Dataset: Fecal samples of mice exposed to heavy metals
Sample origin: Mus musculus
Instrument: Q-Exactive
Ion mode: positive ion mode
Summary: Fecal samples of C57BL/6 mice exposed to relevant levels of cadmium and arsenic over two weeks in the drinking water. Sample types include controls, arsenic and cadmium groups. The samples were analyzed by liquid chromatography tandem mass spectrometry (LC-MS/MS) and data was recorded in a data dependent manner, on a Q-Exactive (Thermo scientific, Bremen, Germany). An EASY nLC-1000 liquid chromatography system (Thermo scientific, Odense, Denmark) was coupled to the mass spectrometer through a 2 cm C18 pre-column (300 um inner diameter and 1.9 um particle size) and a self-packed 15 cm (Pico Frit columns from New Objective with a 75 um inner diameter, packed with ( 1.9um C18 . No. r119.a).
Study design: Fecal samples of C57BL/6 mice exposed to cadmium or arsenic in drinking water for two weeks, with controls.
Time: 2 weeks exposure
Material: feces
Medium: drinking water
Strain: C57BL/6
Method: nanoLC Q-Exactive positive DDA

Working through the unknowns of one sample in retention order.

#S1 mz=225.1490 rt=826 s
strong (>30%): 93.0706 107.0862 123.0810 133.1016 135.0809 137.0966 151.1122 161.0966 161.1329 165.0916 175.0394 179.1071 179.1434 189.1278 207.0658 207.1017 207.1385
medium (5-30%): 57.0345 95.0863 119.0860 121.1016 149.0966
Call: Likely formula C13H20O3 ([M+H]+, ion C13H21O3+).
Peak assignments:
57.0345 C3H5O+
93.0706 C7H9+
95.0863 C7H11+
107.0862 C8H11+
119.0860 C9H11+
121.1016 C9H13+
123.0810 C8H11O+
133.1016 C10H13+ (C3H8O3 lost)
135.0809 C9H11O+ (C4H10O2 lost)
137.0966 C9H13O+ (C4H8O2 lost)
149.0966 C10H13O+ (C3H8O2 lost)
151.1122 C10H15O+ (C3H6O2 lost)
161.0966 C11H13O+ (C2H8O2 lost)
161.1329 C12H17+ (CH2O2 + H2O lost)
165.0916 C10H13O2+ (C3H8O lost)
179.1071 C11H15O2+ (C2H6O lost)
179.1434 C12H19O+ (CH2O2 lost)
189.1278 C13H17O+ (2 H2O lost)
207.1385 C13H19O2+ (H2O lost)

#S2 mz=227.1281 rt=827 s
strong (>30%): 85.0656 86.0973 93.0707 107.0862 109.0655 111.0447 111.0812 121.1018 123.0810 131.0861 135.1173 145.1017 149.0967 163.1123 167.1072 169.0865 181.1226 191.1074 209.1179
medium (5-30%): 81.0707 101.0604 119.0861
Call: Precursor loses H2O to 209.1179, 2 H2O to 191.1074, C2H4O2 to 167.1072, CH2O2 + H2O to 163.1123. Small ions: 135.1173 C10H15+, 123.0810 C8H11O+, 121.1018 C9H13+, 119.0861 C9H11+, 111.0812 C7H11O+, 111.0447 C6H7O2+, 109.0655 C7H9O+, 107.0862 C8H11+, 101.0604 C5H9O2+, 93.0707 C7H9+, 86.0973 C5H12N+, 85.0656 C5H9O+, 81.0707 C6H9+.

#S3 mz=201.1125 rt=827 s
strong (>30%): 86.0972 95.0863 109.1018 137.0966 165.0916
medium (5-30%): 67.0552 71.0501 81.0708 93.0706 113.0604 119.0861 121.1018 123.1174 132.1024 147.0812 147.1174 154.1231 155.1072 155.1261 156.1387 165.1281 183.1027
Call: Precursor loses 2 H2O to 165.0916, CH2O2 to 155.1072, CH2O2 + H2O to 137.0966. Small ions: 147.1174 C11H15+, 123.1174 C9H15+, 121.1018 C9H13+, 113.0604 C6H9O2+, 109.1018 C8H13+, 95.0863 C7H11+, 93.0706 C7H9+, 81.0708 C6H9+, 71.0501 C4H7O+, 67.0552 C5H7+.

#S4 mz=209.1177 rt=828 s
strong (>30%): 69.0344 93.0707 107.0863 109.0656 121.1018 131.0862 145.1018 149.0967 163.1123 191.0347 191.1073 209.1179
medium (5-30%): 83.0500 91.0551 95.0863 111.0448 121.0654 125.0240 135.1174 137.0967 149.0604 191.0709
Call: Ion formula C12H17O3+; adduct and structure open.
Peak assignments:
69.0344 C4H5O+
83.0500 C5H7O+
91.0551 C7H7+
93.0707 C7H9+
95.0863 C7H11+
107.0863 C8H11+
109.0656 C7H9O+
111.0448 C6H7O2+ (C6H10O lost)
121.0654 C8H9O+ (C4H8O2 lost)
121.1018 C9H13+ (C3H4O3 lost)
125.0240 C6H5O3+ (C6H12 lost)
131.0862 C10H11+ (C2H6O3 lost)
135.1174 C10H15+ (C2H2O3 lost)
137.0967 C9H13O+ (C3H4O2 lost)
145.1018 C11H13+ (CH2O2 + H2O lost)
149.0604 C9H9O2+ (C3H8O lost)
149.0967 C10H13O+ (C2H4O2 lost)
163.1123 C11H15O+ (CH2O2 lost)
191.1073 C12H15O2+ (H2O lost)
209.1179 precursor

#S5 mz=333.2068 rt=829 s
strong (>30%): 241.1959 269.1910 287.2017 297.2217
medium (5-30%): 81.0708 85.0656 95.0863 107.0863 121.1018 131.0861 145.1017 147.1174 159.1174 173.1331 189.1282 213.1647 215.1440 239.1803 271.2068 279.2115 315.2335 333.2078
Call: Likely formula C20H28O4 ([M+H]+, ion C20H29O4+).
Ranked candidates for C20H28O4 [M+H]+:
Gibberellin A12, C=C1CC23CC1CCC2C1(C)CCCC(C)(C(=O)O)C1C3C(=O)O, p=12%
not listed, p=88%
Peak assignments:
81.0708 C6H9+
85.0656 C5H9O+
95.0863 C7H11+
107.0863 C8H11+
121.1018 C9H13+
131.0861 C10H11+
145.1017 C11H13+
147.1174 C11H15+
159.1174 C12H15+
173.1331 C13H17+
189.1282 C13H17O+
213.1647 C16H21+
215.1440 C15H19O+
239.1803 C18H23+ (C2H6O4 lost)
241.1959 C18H25+ (C2H4O4 lost)
269.1910 C19H25O+ (CH2O2 + H2O lost)
271.2068 C19H27O+ (CH2O3 lost)
287.2017 C19H27O2+ (CH2O2 lost)
333.2078 precursor

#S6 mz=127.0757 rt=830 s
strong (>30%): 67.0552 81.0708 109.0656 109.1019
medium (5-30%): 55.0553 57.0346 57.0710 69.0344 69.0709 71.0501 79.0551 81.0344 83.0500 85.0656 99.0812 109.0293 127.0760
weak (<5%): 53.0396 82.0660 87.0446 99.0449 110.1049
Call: Ion formula C7H11O2+; adduct and structure open.
Peak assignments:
55.0553 C4H7+ (C3H4O2 lost)
57.0346 C3H5O+ (C4H6O lost)
57.0710 C4H9+ (C3H2O2 lost)
67.0552 C5H7+ (C2H4O2 lost)
69.0344 C4H5O+ (C3H6O lost)
69.0709 C5H9+ (C2H2O2 lost)
71.0501 C4H7O+ (C3H4O lost)
79.0551 C6H7+ (CH4O2 lost)
81.0344 C5H5O+ (C2H6O lost)
81.0708 C6H9+ (CH2O2 lost)
83.0500 C5H7O+ (C2H4O lost)
85.0656 C5H9O+ (C2H2O lost)
99.0449 C5H7O2+ (C2H4 lost)
99.0812 C6H11O+ (CO lost)
109.0656 C7H9O+ (H2O lost)
127.0760 precursor

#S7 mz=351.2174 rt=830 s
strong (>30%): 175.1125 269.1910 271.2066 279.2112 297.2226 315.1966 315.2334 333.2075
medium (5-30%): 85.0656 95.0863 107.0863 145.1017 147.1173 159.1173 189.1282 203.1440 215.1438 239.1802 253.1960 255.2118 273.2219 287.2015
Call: Likely formula C20H30O5 ([M+H]+, ion C20H31O5+).
Peak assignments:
85.0656 C5H9O+
95.0863 C7H11+
107.0863 C8H11+
145.1017 C11H13+
147.1173 C11H15+
159.1173 C12H15+
175.1125 C12H15O+
189.1282 C13H17O+
203.1440 C14H19O+
215.1438 C15H19O+
239.1802 C18H23+
253.1960 C19H25+ (CH6O5 lost)
255.2118 C19H27+ (CH4O5 lost)
269.1910 C19H25O+ (CH6O4 lost)
271.2066 C19H27O+ (CH4O4 lost)
273.2219 C19H29O+ (CH2O4 lost)
287.2015 C19H27O2+ (CH2O2 + H2O lost)
315.1966 C20H27O3+ (2 H2O lost)
333.2075 C20H29O4+ (H2O lost)

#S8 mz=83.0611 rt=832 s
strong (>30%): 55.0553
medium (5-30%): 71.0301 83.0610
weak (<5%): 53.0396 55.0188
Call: Likely formula C4H6N2 ([M+H]+, ion C4H7N2+).
